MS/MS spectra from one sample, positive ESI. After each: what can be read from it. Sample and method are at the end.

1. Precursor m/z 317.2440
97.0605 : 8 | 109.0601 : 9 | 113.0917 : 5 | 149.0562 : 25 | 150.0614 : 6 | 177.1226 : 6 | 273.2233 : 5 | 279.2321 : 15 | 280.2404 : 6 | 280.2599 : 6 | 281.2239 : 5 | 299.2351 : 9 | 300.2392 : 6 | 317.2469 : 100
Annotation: Best ion formula, uncertain: C21H33O2+. This scan alone may not settle the call. Retention 4.0 min.

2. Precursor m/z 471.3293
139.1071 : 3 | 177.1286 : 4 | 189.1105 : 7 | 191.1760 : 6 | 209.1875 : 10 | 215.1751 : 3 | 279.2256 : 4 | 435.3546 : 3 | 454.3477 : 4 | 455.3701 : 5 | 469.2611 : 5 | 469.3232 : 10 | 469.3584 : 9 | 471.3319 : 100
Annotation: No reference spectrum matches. No confident formula. Mass differences fit HCl to 435.3546. Retention 5.1 min.

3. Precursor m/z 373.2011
97.0624 : 7 | 131.0411 : 8 | 133.0614 : 15 | 147.0710 : 11 | 149.0601 : 15 "C9H9O2+" | 163.0701 : 9 | 187.1083 : 29 | 211.0721 : 23 | 225.0882 : 11 "C15H13O2+" | 281.1512 : 100 "C19H21O2+" | 282.1549 : 17 | 355.1862 : 35 "C22H27O4+" | 356.1942 : 8 | 371.2431 : 9
Annotation: Best ion formula, uncertain: C22H29O5+. Retention 3.3 min.

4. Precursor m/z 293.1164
203.0828 : 4 | 229.1014 : 4 "C18H13+" | 247.1064 : 4 | 250.1019 : 5 | 251.1013 : 5 | 257.0970 : 10 "C19H13O+" | 260.0824 : 4 | 265.1234 : 5 "C18H17O2+" | 275.1054 : 100 "C19H15O2+" | 276.1093 : 21 | 277.1107 : 5 | 277.1538 : 12 | 291.1064 : 4 | 293.1169 : 68 "precursor"
Annotation: Best ion formula, uncertain: C19H17O3+. May be an in-source fragment. Retention 2.8 min.

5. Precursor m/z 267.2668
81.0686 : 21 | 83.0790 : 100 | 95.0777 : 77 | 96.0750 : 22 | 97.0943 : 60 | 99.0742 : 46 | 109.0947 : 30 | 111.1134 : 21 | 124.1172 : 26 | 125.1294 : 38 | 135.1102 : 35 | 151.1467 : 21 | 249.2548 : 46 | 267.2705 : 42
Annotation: Ion formula C18H35O+; adduct and structure open. This scan alone may not settle the call. Much of the strong signal is not assigned to this ion. Retention 4.0 min.

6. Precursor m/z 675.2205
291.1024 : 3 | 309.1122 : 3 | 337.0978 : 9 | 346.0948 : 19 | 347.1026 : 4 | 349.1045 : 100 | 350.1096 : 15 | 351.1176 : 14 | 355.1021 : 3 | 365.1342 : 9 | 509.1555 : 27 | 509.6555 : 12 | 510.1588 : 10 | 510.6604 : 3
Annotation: Best ion formula, uncertain: C38H36NaO10+. Retention 2.8 min.

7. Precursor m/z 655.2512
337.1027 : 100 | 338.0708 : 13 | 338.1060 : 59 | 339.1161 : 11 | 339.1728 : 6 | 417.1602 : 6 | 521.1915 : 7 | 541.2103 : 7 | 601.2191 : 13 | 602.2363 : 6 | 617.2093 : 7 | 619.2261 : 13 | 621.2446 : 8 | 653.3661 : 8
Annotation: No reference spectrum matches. No confident formula. Mass differences fit 2 H2O to 619.2261, 3 H2O to 601.2191. Retention 3.2 min.

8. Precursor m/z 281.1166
83.0434 : 21 | 84.0494 : 9 | 133.0570 : 8 | 169.0546 : 9 | 181.0584 : 7 | 187.1075 : 11 | 199.0728 : 100 "C13H11O2+" | 200.0772 : 22 | 211.0730 : 48 "C14H11O2+" | 212.0818 : 21 | 225.0830 : 16 | 239.1017 : 14 | 245.0978 : 9 | 263.1149 : 8
Annotation: Best ion formula, uncertain: C18H17O3+. Retention 2.8 min.

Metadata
Organism or sample type: Homo sapiens
Acquired on: maXis
Clinical group: healthy
Material: skin
Dataset: DrugMetabolism
